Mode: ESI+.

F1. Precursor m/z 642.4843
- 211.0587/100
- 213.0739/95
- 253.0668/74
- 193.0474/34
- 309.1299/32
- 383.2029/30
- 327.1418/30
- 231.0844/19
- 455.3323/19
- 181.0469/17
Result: Likely formula C36H64O8 ([M+NH4]+, ion C36H68NO8+). Eluted at 17.0 min.
Peaks: 455.3323 = C26H47O6+ | 327.1418 = C16H23O7+ | 231.0844 = C10H15O6+ | 213.0739 = C10H13O5+ | 211.0587 = C10H11O5+ | 193.0474 = C10H9O4+

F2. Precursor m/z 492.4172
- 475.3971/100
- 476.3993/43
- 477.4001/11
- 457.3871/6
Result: Tentative formulas, best first: C34H54NO+ 0.67. The first would be C34H53NO as [M+H]+. Under C34H54NO+: fragment formulas: 475.3971 C34H51O+, 457.3871 C34H49+. Eluted at 17.1 min.

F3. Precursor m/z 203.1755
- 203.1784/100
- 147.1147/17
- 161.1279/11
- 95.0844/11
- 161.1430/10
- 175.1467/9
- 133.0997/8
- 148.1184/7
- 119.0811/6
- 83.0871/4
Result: Precursor loses C3H6 to 161.1279. By mass alone: 83.0871 C6H11+. Eluted at 17.1 min.

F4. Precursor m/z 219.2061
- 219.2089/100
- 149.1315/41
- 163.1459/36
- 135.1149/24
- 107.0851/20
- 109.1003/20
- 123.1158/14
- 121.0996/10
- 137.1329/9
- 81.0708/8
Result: No confident match or formula. Eluted at 17.1 min.

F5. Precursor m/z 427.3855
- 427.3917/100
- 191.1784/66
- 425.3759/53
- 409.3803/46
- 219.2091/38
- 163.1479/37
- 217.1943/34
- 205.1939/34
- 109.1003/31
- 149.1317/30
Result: Tentative formulas, best first: C25H51N2O3+ 0.24. Eluted at 17.2 min.

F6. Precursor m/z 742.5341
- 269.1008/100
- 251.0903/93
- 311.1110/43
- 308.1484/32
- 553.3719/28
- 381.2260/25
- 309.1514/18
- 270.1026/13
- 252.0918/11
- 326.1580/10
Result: Tentative formulas, best first: C41H77NO8P+ 0.28. Eluted at 17.2 min.

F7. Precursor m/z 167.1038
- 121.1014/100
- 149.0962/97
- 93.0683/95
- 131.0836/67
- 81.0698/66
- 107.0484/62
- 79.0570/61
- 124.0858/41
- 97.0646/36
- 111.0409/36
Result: Precursor loses 2 H2O to 131.0836, C4H8 to 111.0409. Eluted at 17.3 min.

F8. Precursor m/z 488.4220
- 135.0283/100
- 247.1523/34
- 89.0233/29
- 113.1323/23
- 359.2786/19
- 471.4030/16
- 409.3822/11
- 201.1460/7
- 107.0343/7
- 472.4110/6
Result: By mass alone: 113.1323 C8H17+. Eluted at 17.3 min.

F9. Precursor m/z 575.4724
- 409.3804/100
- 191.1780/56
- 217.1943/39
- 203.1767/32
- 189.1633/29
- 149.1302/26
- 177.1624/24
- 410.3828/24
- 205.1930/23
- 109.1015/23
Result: By mass alone: 109.1015 C8H13+. Eluted at 17.4 min.

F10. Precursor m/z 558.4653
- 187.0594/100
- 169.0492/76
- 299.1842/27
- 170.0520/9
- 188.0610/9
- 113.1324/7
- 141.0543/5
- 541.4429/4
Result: Best ion formula, uncertain: C32H64NO6+. A better scan would help confirm this. Eluted at 17.4 min.
Peaks: 541.4429 = C32H61O6+ (loss of NH3) | 299.1842 = C16H27O5+ | 187.0594 = C8H11O5+ | 169.0492 = C8H9O4+ | 141.0543 = C7H9O3+ | 113.1324 = C8H17+

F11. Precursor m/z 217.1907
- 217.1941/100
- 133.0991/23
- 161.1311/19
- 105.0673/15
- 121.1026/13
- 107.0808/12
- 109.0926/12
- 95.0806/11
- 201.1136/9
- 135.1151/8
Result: No annotation. Eluted at 17.5 min.

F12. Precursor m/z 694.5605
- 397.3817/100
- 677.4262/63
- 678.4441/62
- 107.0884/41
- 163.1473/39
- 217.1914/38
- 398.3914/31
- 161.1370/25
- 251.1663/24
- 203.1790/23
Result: No confident match or formula. Eluted at 17.5 min.

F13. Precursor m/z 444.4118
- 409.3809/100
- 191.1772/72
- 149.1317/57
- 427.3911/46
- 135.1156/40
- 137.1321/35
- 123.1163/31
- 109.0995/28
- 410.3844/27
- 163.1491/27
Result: By mass alone: 163.1491 C12H19+. Eluted at 17.8 min.

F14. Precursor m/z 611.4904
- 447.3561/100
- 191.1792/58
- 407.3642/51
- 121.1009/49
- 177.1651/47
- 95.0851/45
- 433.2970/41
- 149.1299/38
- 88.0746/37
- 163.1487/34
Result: By mass alone: 163.1487 C12H19+, 88.0746 C4H10NO+. Eluted at 17.8 min.

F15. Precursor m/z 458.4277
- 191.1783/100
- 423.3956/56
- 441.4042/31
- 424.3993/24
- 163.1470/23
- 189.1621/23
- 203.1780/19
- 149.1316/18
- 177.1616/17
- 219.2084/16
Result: Precursor loses NH3 to 441.4042. Tentative formulas, best first: C26H56N3O3+ 0.09. Eluted at 17.9 min.

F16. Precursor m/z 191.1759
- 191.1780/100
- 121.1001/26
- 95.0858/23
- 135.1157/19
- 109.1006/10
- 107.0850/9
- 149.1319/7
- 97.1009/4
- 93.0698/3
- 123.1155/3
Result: By mass alone: 97.1009 C7H13+. Eluted at 17.9 min.

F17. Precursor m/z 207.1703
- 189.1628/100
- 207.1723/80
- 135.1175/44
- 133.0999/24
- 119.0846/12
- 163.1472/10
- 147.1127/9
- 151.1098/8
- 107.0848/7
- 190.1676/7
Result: Tentative formulas, best first: C12H24NaO+ 0.14. Eluted at 17.9 min.

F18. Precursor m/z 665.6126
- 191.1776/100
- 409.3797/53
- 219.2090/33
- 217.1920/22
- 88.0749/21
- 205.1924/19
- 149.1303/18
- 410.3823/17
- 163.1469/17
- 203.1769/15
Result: By mass alone: 88.0749 C4H10NO+. Eluted at 18.0 min.

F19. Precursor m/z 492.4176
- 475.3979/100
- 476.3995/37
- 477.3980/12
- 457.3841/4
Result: Tentative formulas, best first: C34H54NO+ 0.32. Eluted at 18.0 min.

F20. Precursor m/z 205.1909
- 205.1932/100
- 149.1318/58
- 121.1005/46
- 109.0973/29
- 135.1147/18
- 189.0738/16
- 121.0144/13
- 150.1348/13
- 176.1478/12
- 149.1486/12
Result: Not annotated. Eluted at 18.0 min.

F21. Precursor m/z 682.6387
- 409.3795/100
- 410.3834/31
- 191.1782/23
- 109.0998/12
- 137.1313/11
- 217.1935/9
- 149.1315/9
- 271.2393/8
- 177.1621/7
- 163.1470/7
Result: Tentative formulas, best first: C41H84N3O4+ 0.19. Eluted at 18.1 min.

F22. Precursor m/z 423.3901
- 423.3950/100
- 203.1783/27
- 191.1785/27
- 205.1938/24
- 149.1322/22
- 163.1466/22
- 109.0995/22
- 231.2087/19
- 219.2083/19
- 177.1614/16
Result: Tentative formulas, best first: C26H51N2O2+ 0.18. Eluted at 18.1 min.

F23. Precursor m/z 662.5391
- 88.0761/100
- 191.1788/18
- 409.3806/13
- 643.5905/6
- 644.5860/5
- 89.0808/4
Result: Best ion formula, uncertain: C40H72NO6+. A better scan would help confirm this. Eluted at 18.1 min.
Peaks: 409.3806 = C30H49+ | 191.1788 = C14H23+

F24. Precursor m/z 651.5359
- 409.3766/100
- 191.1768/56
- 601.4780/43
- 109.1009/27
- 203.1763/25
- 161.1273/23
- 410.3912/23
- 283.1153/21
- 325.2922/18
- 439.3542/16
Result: Unknown. Eluted at 18.2 min.

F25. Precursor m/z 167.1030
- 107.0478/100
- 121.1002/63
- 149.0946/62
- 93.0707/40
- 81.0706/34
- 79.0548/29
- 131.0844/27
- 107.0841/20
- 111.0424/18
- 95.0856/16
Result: Not annotated. Eluted at 18.2 min.

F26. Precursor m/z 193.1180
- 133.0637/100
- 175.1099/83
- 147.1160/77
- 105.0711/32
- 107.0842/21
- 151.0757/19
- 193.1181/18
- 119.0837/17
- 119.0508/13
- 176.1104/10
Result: Tentative formulas, best first: C10H18NaO2+ 0.08. Eluted at 18.4 min.

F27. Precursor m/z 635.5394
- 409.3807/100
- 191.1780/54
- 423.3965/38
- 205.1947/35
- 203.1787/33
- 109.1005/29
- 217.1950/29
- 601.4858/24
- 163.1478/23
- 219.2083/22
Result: Tentative formulas, best first: C38H71N2O5+ 0.08. Eluted at 18.4 min.

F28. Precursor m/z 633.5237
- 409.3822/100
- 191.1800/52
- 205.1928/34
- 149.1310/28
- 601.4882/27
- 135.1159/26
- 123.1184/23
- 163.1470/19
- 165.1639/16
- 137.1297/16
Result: Best ion formula, uncertain: C43H69O3+. Eluted at 18.5 min.
Peaks: 409.3822 = C30H49+ | 205.1928 = C15H25+ | 191.1800 = C14H23+ | 165.1639 = C12H21+ | 163.1470 = C12H19+ | 149.1310 = C11H17+ | 135.1159 = C10H15+ | 123.1184 = C9H15+

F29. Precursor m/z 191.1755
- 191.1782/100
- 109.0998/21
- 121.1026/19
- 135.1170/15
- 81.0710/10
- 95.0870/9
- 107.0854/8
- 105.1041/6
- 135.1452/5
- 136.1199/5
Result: Unknown. Eluted at 18.6 min.

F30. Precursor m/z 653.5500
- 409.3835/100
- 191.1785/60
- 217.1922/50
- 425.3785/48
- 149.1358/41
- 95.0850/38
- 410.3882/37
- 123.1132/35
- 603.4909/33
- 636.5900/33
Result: Best ion formula, uncertain: C43H73O4+. Eluted at 18.7 min.
Peaks: 425.3785 = C30H49O+ | 409.3835 = C30H49+ | 217.1922 = C16H25+ | 191.1785 = C14H23+ | 95.0850 = C7H11+

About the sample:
Species: Euphorbia lathyris
Mass spectrometer: Maxis II q-TOF
Preparation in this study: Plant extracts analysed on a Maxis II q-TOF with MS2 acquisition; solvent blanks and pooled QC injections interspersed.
Material: stem
Title: Various plant parts
Repository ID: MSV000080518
